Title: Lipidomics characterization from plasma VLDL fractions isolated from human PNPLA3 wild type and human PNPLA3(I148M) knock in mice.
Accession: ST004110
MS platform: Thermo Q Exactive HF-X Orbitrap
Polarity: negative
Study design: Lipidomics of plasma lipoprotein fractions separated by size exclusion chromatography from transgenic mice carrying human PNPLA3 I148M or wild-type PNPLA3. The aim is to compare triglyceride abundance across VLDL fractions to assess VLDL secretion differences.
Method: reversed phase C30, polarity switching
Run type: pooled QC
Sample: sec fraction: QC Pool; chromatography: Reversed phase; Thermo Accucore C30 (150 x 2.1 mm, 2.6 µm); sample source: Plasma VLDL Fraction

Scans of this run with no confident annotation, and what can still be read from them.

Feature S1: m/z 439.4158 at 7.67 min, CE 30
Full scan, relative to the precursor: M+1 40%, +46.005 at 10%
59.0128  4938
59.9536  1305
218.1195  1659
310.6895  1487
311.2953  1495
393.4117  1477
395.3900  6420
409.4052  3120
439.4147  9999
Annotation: The ion is C28H55O3-.

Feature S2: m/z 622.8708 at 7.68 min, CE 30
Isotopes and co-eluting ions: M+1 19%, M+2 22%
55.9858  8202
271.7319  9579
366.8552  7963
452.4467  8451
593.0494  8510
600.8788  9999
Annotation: Likely inorganic or metal-containing ion.

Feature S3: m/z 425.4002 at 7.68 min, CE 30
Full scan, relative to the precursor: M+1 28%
59.0127  9999 "C2H3O2-"
59.9401  1276
127.9678  1481
155.1057  1450
211.0051  1494
385.0658  1870
395.3897  2778 "C26H51O2-"
425.4000  7714 "C27H53O3- (precursor)"
Annotation: Best ion formula, uncertain: C27H53O3-.

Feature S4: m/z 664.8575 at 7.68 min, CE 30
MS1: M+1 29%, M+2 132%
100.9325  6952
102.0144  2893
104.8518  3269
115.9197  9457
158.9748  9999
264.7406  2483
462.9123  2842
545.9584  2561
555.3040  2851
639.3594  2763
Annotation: Likely inorganic or metal-containing ion.

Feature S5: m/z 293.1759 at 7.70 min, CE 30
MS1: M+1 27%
53.0382  828
95.9970  917
188.0164  830
210.8626  1891
210.8750  9999
220.1459  1722 "C14H20O2-•"
221.1541  6274 "C14H21O2-"
236.1050  6469 "C13H16O4-•"
277.0709  807
293.1783  3054 "C17H25O4- (precursor)"
Annotation: The ion is C17H25O4-.

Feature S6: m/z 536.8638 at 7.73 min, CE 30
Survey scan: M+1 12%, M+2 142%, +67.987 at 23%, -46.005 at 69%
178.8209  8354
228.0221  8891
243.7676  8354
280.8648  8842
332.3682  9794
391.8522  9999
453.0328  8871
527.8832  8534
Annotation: Likely inorganic or metal-containing ion.

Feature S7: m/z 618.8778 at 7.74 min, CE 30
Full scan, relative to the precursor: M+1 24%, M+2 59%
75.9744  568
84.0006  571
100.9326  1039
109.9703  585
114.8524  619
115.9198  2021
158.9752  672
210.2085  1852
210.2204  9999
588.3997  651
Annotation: Likely inorganic or metal-containing ion. A better scan would help confirm this.

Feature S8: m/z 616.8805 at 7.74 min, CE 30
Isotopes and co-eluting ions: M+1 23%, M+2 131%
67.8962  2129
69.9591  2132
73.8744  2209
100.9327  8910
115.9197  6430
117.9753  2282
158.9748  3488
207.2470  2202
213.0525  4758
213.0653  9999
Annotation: Likely inorganic or metal-containing ion.

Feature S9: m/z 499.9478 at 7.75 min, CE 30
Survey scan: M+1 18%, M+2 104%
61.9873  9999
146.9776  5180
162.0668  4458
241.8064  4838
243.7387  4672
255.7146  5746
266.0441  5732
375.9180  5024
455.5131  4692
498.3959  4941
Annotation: Likely inorganic or metal-containing ion.

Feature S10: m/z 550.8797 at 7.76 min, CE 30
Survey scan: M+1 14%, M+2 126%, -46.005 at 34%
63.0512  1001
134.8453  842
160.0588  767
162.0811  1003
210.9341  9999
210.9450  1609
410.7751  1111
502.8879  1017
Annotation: Likely inorganic or metal-containing ion.

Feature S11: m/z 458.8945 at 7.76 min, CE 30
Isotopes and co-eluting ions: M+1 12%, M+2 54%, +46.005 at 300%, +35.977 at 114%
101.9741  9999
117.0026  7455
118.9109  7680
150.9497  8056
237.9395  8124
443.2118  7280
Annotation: Likely inorganic or metal-containing ion.

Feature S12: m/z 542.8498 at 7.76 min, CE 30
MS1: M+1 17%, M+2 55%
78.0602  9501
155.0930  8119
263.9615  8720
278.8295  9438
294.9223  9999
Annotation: Likely inorganic or metal-containing ion.

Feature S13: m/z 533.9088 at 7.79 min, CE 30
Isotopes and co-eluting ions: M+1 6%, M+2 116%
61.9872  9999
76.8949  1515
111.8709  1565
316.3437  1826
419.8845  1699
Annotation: Likely inorganic or metal-containing ion.

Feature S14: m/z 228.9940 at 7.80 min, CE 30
100.0193  728
112.9845  9999 "C2F3O2-"
132.9906  1050 "C2HF4O2-"
153.9537  723
182.9880  6894 "C3HF6O2-"
210.9432  8739
221.8617  733
Annotation: The ion is C4H3F6O4-. Likely class: Organooxygen compounds. A better scan would help confirm this.

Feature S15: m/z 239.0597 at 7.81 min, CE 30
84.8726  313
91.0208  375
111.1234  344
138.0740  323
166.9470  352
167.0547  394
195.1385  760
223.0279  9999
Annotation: Candidate ion formulas, none certain: C8H15O6S-, score 0.14.

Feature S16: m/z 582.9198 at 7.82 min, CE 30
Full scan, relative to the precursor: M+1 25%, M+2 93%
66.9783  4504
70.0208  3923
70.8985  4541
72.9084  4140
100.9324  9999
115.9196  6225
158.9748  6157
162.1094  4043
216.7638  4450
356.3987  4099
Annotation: Likely inorganic or metal-containing ion.

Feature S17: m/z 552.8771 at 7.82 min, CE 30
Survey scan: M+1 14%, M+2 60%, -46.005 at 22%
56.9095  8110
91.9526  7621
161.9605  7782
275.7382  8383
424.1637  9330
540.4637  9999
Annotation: Likely inorganic or metal-containing ion.

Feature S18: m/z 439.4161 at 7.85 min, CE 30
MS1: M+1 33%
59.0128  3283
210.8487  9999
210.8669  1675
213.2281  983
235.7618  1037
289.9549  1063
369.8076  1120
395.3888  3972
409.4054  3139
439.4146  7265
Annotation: The ion is C28H55O3-. A better scan would help confirm this.

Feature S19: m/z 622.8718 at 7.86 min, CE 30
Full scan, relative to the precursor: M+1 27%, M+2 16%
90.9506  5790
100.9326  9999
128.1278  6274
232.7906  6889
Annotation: Likely inorganic or metal-containing ion.

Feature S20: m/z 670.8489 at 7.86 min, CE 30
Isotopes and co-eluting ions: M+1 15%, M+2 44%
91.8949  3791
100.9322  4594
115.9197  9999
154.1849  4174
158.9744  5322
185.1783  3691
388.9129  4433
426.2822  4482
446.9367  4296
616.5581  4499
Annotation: Likely inorganic or metal-containing ion.

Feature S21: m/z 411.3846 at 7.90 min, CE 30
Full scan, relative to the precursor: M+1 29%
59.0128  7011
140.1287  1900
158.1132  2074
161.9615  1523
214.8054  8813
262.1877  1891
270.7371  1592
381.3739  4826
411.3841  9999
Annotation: Best ion formula, uncertain: C26H51O3-.

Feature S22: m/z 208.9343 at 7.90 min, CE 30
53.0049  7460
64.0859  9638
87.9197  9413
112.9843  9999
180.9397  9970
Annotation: Likely inorganic or metal-containing ion.

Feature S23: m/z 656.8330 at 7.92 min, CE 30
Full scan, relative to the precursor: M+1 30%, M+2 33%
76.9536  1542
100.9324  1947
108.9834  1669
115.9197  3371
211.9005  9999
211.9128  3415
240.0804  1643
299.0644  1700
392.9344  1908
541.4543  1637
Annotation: Likely inorganic or metal-containing ion.

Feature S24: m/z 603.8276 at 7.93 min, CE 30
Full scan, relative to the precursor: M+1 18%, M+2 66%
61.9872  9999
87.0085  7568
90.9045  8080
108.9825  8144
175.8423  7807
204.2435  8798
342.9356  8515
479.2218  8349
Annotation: Likely inorganic or metal-containing ion.

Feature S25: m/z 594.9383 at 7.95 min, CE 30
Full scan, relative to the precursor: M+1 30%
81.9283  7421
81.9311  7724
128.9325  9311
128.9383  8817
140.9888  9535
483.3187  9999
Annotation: Likely inorganic or metal-containing ion.

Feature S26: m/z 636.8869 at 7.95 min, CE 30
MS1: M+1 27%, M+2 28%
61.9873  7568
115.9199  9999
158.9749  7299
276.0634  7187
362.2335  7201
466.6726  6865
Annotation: Likely inorganic or metal-containing ion.

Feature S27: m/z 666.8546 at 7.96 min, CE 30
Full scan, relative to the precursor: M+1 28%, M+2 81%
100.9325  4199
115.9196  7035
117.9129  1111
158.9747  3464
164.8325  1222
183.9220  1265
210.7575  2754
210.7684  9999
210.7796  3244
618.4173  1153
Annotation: Likely inorganic or metal-containing ion.

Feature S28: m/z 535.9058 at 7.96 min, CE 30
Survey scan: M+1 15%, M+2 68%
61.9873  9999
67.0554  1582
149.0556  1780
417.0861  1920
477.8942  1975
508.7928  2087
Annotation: Likely inorganic or metal-containing ion.

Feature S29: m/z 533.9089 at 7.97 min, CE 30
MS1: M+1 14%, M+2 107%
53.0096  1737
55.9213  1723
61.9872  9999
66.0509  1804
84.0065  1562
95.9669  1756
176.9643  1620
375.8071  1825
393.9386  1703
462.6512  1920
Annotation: Likely inorganic or metal-containing ion.

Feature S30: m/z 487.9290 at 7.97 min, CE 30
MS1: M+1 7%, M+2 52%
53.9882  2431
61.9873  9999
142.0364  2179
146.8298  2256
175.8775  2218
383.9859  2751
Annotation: Likely inorganic or metal-containing ion.

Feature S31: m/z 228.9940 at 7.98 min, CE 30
53.9114  692
59.9515  840
68.9947  796 "CF3-"
112.9846  9999 "C2F3O2-"
132.9906  1285 "C2HF4O2-"
182.9880  5742 "C3HF6O2-"
199.1315  648
Annotation: The ion is C4H3F6O4-. Likely class: Organooxygen compounds. A better scan would help confirm this.

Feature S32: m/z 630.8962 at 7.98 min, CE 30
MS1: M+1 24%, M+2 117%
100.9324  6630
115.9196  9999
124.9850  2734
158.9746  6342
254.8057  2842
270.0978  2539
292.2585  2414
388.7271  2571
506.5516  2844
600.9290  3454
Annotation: Likely inorganic or metal-containing ion.

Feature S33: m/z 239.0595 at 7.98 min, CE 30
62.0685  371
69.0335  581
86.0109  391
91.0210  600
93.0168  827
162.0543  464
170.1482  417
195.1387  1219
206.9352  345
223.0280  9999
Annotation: Candidate ion formulas, none certain: C8H15O6S-, score 0.17.

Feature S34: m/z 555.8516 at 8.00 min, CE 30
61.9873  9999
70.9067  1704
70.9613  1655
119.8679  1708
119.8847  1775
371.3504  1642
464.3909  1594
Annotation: Likely inorganic or metal-containing ion.
